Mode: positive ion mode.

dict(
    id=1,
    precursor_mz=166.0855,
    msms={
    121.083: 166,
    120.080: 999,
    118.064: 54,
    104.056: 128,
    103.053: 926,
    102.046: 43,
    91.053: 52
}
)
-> [M+H]+ of C9H11NO2; best candidate, uncertain: Phenylalanine, NC(Cc1ccccc1)C(=O)O. Retention time: 0.6 min.
Structure candidates for C9H11NO2 [M+H]+, most likely first: Phenylalanine, NC(Cc1ccccc1)C(=O)O 0.67; something else 0.33
Peak assignments: 91.053: C7H7+; 103.053: C8H7+; 118.064: C8H8N+; 120.080: C8H10N+

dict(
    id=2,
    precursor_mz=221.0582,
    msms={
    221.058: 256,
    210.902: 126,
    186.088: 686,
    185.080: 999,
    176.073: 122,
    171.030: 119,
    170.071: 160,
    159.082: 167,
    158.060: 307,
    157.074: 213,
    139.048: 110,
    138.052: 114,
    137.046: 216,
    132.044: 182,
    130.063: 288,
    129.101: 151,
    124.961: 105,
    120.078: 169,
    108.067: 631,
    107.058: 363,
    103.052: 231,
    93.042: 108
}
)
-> Tentative composition C10H10ClN4+. Retention time: 0.6 min.

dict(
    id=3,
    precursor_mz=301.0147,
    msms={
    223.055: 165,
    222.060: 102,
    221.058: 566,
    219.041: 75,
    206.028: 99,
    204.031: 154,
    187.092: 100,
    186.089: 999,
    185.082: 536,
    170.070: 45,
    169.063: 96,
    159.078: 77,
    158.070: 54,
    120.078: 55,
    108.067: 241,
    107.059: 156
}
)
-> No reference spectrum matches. Formula candidates: C10H10ClN4O3S+, score 0.15. Mass differences fit SO3 to 221.058. Retention time: 0.6 min.

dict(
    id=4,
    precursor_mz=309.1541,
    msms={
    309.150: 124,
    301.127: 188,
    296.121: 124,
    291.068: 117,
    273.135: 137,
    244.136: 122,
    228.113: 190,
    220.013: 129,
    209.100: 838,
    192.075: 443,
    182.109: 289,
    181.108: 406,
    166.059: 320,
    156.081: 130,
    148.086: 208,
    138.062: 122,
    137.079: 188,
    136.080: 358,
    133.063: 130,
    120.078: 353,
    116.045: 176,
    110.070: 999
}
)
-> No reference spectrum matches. Formula: undetermined. Retention time: 0.7 min.

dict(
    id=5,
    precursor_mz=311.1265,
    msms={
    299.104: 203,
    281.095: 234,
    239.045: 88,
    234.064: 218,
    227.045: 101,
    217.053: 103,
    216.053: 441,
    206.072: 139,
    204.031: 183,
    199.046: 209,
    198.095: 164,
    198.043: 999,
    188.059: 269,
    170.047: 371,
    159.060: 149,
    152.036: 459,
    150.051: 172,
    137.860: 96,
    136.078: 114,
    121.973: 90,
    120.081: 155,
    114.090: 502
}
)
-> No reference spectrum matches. Formula: undetermined. Small ions: 120.081 C8H10N+. Retention time: 0.9 min.

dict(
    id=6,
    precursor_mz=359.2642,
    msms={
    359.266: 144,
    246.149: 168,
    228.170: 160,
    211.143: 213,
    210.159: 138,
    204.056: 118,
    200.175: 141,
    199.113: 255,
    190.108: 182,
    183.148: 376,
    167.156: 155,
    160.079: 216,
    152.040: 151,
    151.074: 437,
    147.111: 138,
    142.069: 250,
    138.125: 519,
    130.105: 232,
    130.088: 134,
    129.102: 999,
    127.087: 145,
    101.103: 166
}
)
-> Tentative composition C17H35N4O4+. Retention time: 0.9 min.
Structure candidates for C17H34N4O4 [M+H]+, most likely first: Lys-Val-Leu, CC(C)CC(NC(=O)C(NC(=O)C(N)CCCCN)C(C)C)C(=O)O 0.06; Val-Lys-Ile, CCC(C)C(NC(=O)C(CCCCN)NC(=O)C(N)C(C)C)C(=O)O 0.04; valylisoleucyllysine, CCC(C)C(NC(=O)C(N)C(C)C)C(=O)NC(CCCCN)C(=O)O 0.04; Lys-Val-Ile, CCC(C)C(NC(=O)C(NC(=O)C(N)CCCCN)C(C)C)C(=O)O 0.03; something else 0.83
Peak assignments: 127.087: C6H11N2O+; 129.102: C6H13N2O+; 147.111: C6H15N2O2+; 151.074: C9H11O2+; 183.148: C10H19N2O+; 200.175: C10H22N3O+; 210.159: C11H20N3O+; 211.143: C11H19N2O2+; 228.170: C11H22N3O2+; 359.266: C17H35N4O4+ precursor

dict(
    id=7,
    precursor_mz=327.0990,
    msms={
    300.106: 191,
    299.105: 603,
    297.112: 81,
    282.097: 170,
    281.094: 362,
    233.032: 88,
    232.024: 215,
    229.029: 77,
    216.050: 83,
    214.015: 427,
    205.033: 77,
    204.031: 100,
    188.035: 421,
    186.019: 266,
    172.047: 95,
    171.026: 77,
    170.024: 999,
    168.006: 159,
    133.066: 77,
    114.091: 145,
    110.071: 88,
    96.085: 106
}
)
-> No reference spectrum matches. Formula: undetermined. Mass differences fit CO to 299.105, CH2O2 to 281.094. Retention time: 1.0 min.

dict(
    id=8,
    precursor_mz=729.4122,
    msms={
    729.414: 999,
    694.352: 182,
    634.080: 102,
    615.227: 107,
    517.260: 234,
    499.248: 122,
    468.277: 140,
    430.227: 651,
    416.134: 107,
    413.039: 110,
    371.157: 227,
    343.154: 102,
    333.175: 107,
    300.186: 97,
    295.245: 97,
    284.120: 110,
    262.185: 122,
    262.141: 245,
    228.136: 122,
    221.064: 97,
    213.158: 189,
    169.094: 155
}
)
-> Tentative composition C32H57N8O11+. Retention time: 1.1 min.
Structure candidates for C32H56N8O11 [M+H]+, most likely first: CC(C)CC(NC(=O)C(N)C(C)C)C(=O)NC(CO)C(=O)N1CCCC1C(=O)NC(C)C(=O)NC(CC(=O)O)C(=O)NC(CCCCN)C(=O)O 0.15; something else 0.85
Peak assignments: 213.158: C11H21N2O2+; 228.136: C15H18NO+; 262.185: C10H24N5O3+; 295.245: C11H31N6O3+; 300.186: C9H26N5O6+; 416.134: C10H22N7O11+; 729.414: C32H57N8O11+ precursor

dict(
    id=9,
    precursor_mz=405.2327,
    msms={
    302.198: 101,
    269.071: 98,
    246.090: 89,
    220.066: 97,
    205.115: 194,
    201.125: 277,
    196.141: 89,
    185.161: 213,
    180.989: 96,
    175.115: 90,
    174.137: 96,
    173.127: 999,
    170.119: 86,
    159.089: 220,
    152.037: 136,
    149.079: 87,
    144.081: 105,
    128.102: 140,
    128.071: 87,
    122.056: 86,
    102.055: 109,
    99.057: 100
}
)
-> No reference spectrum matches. Formula: undetermined. Small ions: 128.071 C6H10NO2+, 102.055 C4H8NO2+. Retention time: 1.5 min.

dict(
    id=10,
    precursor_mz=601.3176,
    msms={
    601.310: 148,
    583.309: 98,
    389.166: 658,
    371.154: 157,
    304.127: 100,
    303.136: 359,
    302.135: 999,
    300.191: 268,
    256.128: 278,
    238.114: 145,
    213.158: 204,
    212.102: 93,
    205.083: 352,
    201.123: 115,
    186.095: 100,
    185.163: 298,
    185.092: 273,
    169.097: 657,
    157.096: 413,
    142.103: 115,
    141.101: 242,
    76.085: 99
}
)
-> C26H45N6O10+; most likely C26H44N6O10 as [M+H]+. No structure assigned. Retention time: 2.1 min.
Peak assignments: 141.101: C7H13N2O+; 157.096: C7H13N2O2+; 169.097: C8H13N2O2+; 185.092: C8H13N2O3+; 185.163: C10H21N2O+; 201.123: C9H17N2O3+; 212.102: C9H14N3O3+; 213.158: C11H21N2O2+; 238.114: C6H16N5O5+; 256.128: C11H18N3O4+; 304.127: C15H18N3O4+; 371.154: C15H23N4O7+; 389.166: C15H25N4O8+; 583.309: C26H43N6O9+; 601.310: C26H45N6O10+ precursor

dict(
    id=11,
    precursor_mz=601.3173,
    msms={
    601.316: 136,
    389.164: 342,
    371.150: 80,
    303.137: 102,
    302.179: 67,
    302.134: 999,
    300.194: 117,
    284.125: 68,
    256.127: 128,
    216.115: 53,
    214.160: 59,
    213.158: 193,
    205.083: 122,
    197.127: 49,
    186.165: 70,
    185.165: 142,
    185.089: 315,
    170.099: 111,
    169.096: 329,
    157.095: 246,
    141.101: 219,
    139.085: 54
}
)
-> C26H45N6O10+; most likely C26H44N6O10 as [M+H]+. No structure assigned. Retention time: 2.1 min.
Peak assignments: 139.085: C7H11N2O+; 141.101: C7H13N2O+; 169.096: C8H13N2O2+; 185.165: C10H21N2O+; 197.127: C10H17N2O2+; 213.158: C11H21N2O2+; 256.127: C11H18N3O4+; 300.194: C19H26NO2+; 302.134: C12H20N3O6+; 302.179: C12H24N5O4+; 371.150: C10H23N6O9+; 389.164: C15H25N4O8+; 601.316: C26H45N6O10+ precursor

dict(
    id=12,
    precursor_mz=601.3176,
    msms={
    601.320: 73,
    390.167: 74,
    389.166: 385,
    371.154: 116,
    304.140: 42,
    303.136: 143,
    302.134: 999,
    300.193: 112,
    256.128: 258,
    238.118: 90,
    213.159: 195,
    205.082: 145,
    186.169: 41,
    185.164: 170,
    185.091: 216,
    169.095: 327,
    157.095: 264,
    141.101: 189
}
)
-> C26H45N6O10+; most likely C26H44N6O10 as [M+H]+. No structure assigned. Retention time: 2.2 min.
Peak assignments: 141.101: C7H13N2O+; 157.095: C7H13N2O2+; 169.095: C8H13N2O2+; 185.091: C8H13N2O3+; 185.164: C10H21N2O+; 213.159: C11H21N2O2+; 238.118: C11H16N3O3+; 256.128: C11H18N3O4+; 302.134: C12H20N3O6+; 371.154: C15H23N4O7+; 389.166: C15H25N4O8+; 601.320: C26H45N6O10+ precursor

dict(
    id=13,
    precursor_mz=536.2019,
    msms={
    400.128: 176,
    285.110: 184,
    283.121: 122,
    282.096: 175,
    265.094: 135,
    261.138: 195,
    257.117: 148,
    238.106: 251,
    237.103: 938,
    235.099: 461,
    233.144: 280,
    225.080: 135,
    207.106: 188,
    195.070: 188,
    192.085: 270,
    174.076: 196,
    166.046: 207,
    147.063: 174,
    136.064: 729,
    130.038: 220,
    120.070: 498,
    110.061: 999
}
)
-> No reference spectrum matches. Formula: undetermined. Retention time: 2.7 min.

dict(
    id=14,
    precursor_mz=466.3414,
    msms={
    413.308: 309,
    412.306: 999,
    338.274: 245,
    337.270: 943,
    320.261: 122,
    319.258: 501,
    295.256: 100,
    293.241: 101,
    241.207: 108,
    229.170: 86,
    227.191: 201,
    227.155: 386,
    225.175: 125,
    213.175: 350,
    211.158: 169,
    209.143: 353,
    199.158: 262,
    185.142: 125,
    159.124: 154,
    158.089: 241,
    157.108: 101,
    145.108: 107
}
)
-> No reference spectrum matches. Formula: undetermined. Mass differences fit 3 H2O to 412.306. Retention time: 3.5 min.

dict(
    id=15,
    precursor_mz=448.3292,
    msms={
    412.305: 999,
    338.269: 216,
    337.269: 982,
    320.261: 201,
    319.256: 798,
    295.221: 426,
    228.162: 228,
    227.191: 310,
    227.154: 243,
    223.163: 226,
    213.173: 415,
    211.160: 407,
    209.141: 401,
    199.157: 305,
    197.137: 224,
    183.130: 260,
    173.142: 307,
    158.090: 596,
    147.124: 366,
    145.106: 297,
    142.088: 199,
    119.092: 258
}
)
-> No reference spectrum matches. Formula: undetermined. Mass differences fit 2 H2O to 412.305. Small ions: 147.124 C5H15N4O+. Retention time: 3.5 min.

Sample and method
Organism or sample type: Homo sapiens
Mass spectrometer: maXis
Method: organic extract, maXis
Material: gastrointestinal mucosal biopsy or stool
Dataset: Human dataset
